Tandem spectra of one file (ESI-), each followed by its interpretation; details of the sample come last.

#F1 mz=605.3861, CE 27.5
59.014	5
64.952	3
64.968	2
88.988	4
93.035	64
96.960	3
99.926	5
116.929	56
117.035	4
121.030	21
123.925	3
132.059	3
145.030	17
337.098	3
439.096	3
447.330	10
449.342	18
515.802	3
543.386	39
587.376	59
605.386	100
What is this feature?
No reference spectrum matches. No confident formula. Losses from the precursor: H2O to 587.376. Low-mass fragments fit 93.035 C6H5O-, 59.014 C2H3O2-.

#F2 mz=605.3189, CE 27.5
55.019	5	C3H3O-
57.035	4	C3H5O-
59.014	48	C2H3O2-
61.988	6
71.014	44	C3H3O2-
73.029	19	C3H5O2-
82.954	5
83.014	6	C4H3O2-
85.030	27	C4H5O2-
89.025	11	C3H5O3-
95.014	4
97.030	4
99.009	9	C4H3O3-
101.024	36	C4H5O3-
113.025	16	C5H5O3-
125.025	3
159.030	4	C6H7O5-
161.046	10	C6H9O5-
233.067	2
413.256	5	C22H37O7-
527.266	4
545.299	100	C27H45O11- (loss of C2H4O2)
Identity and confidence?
Likely formula C27H46O11 ([M+CH3COO]-, ion C29H49O13-). Confidence 0.79.

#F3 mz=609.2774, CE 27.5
55.019	3
57.035	2
58.006	3
59.014	100	C2H3O2-
71.014	48	C3H3O2-
72.993	3
73.029	5	C3H5O2-
83.014	3
85.030	12	C4H5O2-
87.009	3
89.024	51	C3H5O3-
95.014	3
96.960	6
99.009	5	C4H3O3-
101.024	28	C4H5O3-
113.025	18	C5H5O3-
119.035	16	C4H7O4-
161.046	4	C6H9O5-
179.057	6	C6H11O6-
191.056	3
387.204	3
549.257	88	C25H41O13- (loss of C2H4O2)
What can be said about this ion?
Likely formula C25H42O13 ([M+CH3COO]-, ion C27H45O15-). Confidence 0.81.

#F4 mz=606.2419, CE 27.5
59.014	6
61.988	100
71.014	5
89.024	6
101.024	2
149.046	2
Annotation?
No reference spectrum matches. Ranked ion formulas (unconfirmed): C26H40NO15- (score 0.22, explains 92%). Low-mass fragments fit 89.024 C3H5O3-, 59.014 C2H3O2-.

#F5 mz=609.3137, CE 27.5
55.019	4	C3H3O-
59.014	55	C2H3O2-
61.988	9
71.014	51	C3H3O2-
73.029	16	C3H5O2-
83.014	7	C4H3O2-
85.030	15	C4H5O2-
87.009	5	C3H3O3-
89.025	42	C3H5O3-
99.009	15	C4H3O3-
101.024	31	C4H5O3-
113.025	16	C5H5O3-
119.035	5	C4H7O4-
125.024	4
131.035	5	C5H7O4-
149.046	6	C5H9O5-
161.046	7	C6H9O5-
191.056	5	C7H11O6-
271.025	4
300.028	7
417.252	12
549.292	100	C26H45O12- (loss of C2H4O2)
What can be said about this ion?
Likely formula C26H46O12 ([M+CH3COO]-, ion C28H49O14-). Confidence 0.86.

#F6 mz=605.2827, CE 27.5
59.014	100	C2H3O2-
71.014	48	C3H3O2-
72.993	2
73.029	20	C3H5O2-
75.009	5	C2H3O3-
82.954	3
85.030	5	C4H5O2-
89.024	96	C3H5O3-
96.960	3
99.009	30	C4H3O3-
101.024	34	C4H5O3-
103.004	39	C3H3O4-
113.025	10	C5H5O3-
125.025	6	C6H5O3-
131.035	10	C5H7O4-
135.045	2
149.046	46	C5H9O5-
161.046	5	C6H9O5-
191.056	19	C7H11O6-
251.077	7	C9H15O8-
311.099	5	C11H19O10-
545.261	29	C26H41O12- (loss of C2H4O2)
Best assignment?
Best ion formula, uncertain: C28H45O14-. Confidence 0.65.

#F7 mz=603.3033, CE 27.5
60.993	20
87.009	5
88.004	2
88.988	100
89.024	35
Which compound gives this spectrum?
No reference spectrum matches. Ranked ion formulas (unconfirmed): C30H43N4O9- (score 0.35, explains 95%); C29H47O13- (score 0.14, explains 89%). Low-mass fragments fit 89.024 C3H5O3-.

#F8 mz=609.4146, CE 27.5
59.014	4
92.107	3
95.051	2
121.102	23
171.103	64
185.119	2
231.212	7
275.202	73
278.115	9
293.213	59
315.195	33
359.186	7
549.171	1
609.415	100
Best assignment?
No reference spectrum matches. No confident formula. Low-mass fragments fit 171.103 C9H15O3-, 121.102 C9H13-, 59.014 C2H3O2-.

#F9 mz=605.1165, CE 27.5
59.014	13	C2H3O2-
71.014	11	C3H3O2-
73.030	4
82.954	5
85.030	8	C4H5O2-
88.988	7	C2HO4-
89.025	9	C3H5O3-
93.035	24	C6H5O-
96.960	6
101.025	4	C4H5O3-
111.045	6	C6H7O2-
133.030	5	C8H5O2-
135.045	66	C8H7O2-
137.024	7	C7H5O3-
155.036	7	C7H7O4-
161.025	11	C9H5O3-
173.046	100	C7H9O5-
179.035	69	C9H7O4-
191.056	46	C7H11O6-
353.089	66	C16H17O9-
515.120	26	C25H23O12- (loss of C2H2O4)
545.259	7
Annotation?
Likely formula C27H26O16 ([M-H]-, ion C27H25O16-). Confidence 0.76.

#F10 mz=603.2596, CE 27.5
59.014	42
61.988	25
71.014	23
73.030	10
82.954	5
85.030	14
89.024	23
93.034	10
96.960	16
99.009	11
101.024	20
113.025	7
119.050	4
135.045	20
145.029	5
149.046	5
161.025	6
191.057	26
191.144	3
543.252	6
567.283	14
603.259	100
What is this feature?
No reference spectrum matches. No confident formula. Losses from the precursor: HCl to 567.283. Low-mass fragments fit 113.025 C5H5O3-, 101.024 C4H5O3-, 99.009 C4H3O3-, 93.034 C6H5O-, 89.024 C3H5O3-, 85.030 C4H5O2-, 73.030 C3H5O2-, 71.014 C3H3O2-, 59.014 C2H3O2-.

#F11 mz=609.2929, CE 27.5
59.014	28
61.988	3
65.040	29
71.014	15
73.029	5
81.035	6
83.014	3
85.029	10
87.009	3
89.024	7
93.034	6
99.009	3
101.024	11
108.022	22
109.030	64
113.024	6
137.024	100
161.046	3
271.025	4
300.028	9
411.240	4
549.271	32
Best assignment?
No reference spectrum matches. Ranked ion formulas (unconfirmed): C31H45O12- (score 0.29, explains 98%). Losses from the precursor: C2H4O2 to 549.271. Low-mass fragments fit 113.024 C5H5O3-, 109.030 C6H5O2-, 101.024 C4H5O3-, 93.034 C6H5O-, 89.024 C3H5O3-, 85.029 C4H5O2-, 81.035 C5H5O-, 73.029 C3H5O2-, 71.014 C3H3O2-, 65.040 C5H5-, 59.014 C2H3O2-.

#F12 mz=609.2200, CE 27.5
59.014	68	C2H3O2-
71.014	36	C3H3O2-
87.009	14	C3H3O3-
89.025	34	C3H5O3-
96.960	28
101.025	26	C4H5O3-
105.019	49	C3H5O4-
136.017	24	C7H4O3-•
151.040	29	C8H7O3-
166.027	15	C8H6O4-•
181.051	15	C9H9O4-
268.074	16	C16H12O4-•
271.025	18
283.097	14	C17H15O4-
300.028	22	C15H8O7-•
308.070	18	C18H12O5-•
323.093	34	C19H15O5-
324.065	18	C18H12O6-•
339.088	96	C19H15O6-
354.110	30	C20H18O6-•
369.135	100	C21H21O6-
387.145	40	C21H23O7-
Which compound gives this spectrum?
Best ion formula, uncertain: C29H37O14-. Confidence 0.63.

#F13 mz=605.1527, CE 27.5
71.014	2
93.035	59	C6H5O-
96.960	4
137.024	100	C7H5O3-
191.057	3
299.078	11	C13H15O8-
Best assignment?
Likely formula C28H30O15 ([M-H]-, ion C28H29O15-). Confidence 0.71.

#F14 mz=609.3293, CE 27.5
59.014	100	C2H3O2-
61.988	10
71.014	5	C3H3O2-
85.030	9	C4H5O2-
127.040	4
161.061	9	C10H9O2-
487.268	4
513.289	6
549.308	24	C30H45O9- (loss of C2H4O2)
Identity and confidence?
Best ion formula, uncertain: C32H49O11-. Confidence 0.58.

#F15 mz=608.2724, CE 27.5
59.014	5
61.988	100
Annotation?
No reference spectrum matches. Ranked ion formulas (unconfirmed): C30H42NO12- (score 0.24, explains 87%). Low-mass fragments fit 59.014 C2H3O2-.

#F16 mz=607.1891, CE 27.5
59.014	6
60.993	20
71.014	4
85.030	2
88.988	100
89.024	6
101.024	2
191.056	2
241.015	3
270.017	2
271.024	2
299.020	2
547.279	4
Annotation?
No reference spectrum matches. Ranked ion formulas (unconfirmed): C25H35O17- (score 0.64, explains 91%); C26H31N4O13- (score 0.09, explains 91%). If right, neutral C25H36O17, [M-H]-. Under C25H35O17-: peaks explained: 89.024 C3H5O3-, 88.988 C2HO4-, 60.993 CHO3-, 59.014 C2H3O2-.

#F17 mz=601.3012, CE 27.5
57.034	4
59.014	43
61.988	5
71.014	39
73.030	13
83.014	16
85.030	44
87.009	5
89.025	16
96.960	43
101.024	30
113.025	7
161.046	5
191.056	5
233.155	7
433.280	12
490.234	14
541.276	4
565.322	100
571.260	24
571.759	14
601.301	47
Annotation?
Best ion formula, uncertain: C33H45O10-.

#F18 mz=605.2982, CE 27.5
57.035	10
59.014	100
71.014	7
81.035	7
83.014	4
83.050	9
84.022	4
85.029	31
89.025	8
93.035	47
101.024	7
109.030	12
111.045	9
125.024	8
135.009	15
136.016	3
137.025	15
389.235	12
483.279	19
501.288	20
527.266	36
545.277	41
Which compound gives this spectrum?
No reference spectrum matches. Ranked ion formulas (unconfirmed): C32H45O11- (score 0.21, explains 95%); C33H41N4O7- (score 0.10, explains 100%). Losses from the precursor: C2H4O2 to 545.277. Low-mass fragments fit 125.024 C6H5O3-, 111.045 C6H7O2-, 109.030 C6H5O2-, 101.024 C4H5O3-, 93.035 C6H5O-, 89.025 C3H5O3-, 85.029 C4H5O2-, 83.050 C5H7O-, 81.035 C5H5O-, 71.014 C3H3O2-, 59.014 C2H3O2-, 57.035 C3H5O-.

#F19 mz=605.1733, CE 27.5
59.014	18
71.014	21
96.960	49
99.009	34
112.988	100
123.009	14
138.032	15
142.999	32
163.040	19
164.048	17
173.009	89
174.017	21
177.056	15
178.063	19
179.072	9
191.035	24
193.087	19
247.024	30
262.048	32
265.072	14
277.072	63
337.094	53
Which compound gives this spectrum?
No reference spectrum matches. Ranked ion formulas (unconfirmed): C25H33O17- (score 0.55, explains 94%); C26H29N4O13- (score 0.12, explains 94%). If right, neutral C25H34O17, [M-H]-. Under C25H33O17-: fragments: 337.094 C16H17O8-, 277.072 C14H13O6-, 265.072 C13H13O6-, 247.024 C12H7O6-, 193.087 C11H13O3-, 191.035 C10H7O4-, 179.072 C10H11O3-, 177.056 C10H9O3-, 173.009 C6H5O6-, 163.040 C9H7O3-, 142.999 C5H3O5-, 112.988 C4HO4-, 99.009 C4H3O3-, 71.014 C3H3O2-, 59.014 C2H3O2-.

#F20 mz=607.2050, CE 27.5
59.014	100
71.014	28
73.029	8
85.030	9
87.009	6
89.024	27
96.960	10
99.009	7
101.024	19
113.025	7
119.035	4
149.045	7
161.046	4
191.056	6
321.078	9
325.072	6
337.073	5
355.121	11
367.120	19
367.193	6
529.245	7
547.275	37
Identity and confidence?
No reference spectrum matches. No confident formula. Low-mass fragments fit 113.025 C5H5O3-, 101.024 C4H5O3-, 99.009 C4H3O3-, 89.024 C3H5O3-, 87.009 C3H3O3-, 85.030 C4H5O2-, 73.029 C3H5O2-, 71.014 C3H3O2-, 59.014 C2H3O2-.

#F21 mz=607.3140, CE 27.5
55.019	6	C3H3O-
59.014	100	C2H3O2-
71.014	12	C3H3O2-
73.030	7	C3H5O2-
81.035	12	C5H5O-
83.014	23	C4H3O2-
83.050	18	C5H7O-
85.030	44	C4H5O2-
89.025	5	C3H5O3-
99.009	6	C4H3O3-
99.045	8	C5H7O2-
101.024	6	C4H5O3-
109.030	11	C6H5O2-
111.009	14	C5H3O3-
127.040	25	C6H7O3-
145.051	10	C6H9O4-
161.061	9	C10H9O2-
435.276	8
503.303	12
529.281	59	C31H37N4O4- (loss of C2H6O3)
547.291	37	C31H39N4O5- (loss of C2H4O2)
607.313	8	C33H43N4O7- precursor
Identity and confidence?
Best ion formula, uncertain: C33H43N4O7-. Confidence 0.66.

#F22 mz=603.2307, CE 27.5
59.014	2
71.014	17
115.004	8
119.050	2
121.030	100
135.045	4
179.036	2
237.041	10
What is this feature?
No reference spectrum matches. Ranked ion formulas (unconfirmed): C27H39O15- (score 0.45, explains 93%). Low-mass fragments fit 115.004 C4H3O4-, 71.014 C3H3O2-.

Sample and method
Organism listed for the study: Crataegus pinnatifida
MS platform: Q Exactive
Dataset: Reference metabolome of Crataegus pinnatifida, several tissues, redundant spectra removed
